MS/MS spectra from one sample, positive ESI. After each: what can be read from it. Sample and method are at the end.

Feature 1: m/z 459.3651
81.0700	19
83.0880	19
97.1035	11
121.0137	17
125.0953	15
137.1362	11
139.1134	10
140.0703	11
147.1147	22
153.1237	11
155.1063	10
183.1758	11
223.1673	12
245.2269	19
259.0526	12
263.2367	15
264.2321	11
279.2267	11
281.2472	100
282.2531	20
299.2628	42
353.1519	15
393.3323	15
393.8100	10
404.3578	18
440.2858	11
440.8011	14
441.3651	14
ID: Small ions: 140.0703 C7H10NO2+, 81.0700 C6H9+. No formula scored well. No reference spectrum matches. tR 5.0 min.

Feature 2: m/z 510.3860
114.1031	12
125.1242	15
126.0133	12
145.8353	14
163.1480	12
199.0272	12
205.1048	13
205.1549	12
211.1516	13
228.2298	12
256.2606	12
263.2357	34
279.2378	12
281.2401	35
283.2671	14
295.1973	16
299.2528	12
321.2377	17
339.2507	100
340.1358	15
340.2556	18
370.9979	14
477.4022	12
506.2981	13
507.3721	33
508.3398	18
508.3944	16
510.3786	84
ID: Small ions: 163.1480 C12H19+. No formula scored well. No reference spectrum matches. tR 5.3 min.

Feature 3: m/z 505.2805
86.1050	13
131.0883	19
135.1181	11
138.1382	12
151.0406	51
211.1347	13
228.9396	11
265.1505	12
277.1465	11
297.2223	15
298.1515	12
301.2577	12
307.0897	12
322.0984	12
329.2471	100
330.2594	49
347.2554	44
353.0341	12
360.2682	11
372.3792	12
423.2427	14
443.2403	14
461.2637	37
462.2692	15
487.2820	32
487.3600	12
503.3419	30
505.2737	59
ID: Mass differences fit C6H8O6 to 329.2471. No formula scored well. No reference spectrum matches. tR 4.7 min.

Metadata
Sample origin: Homo sapiens
Instrument: maXis
Data set: DrugMetabolism
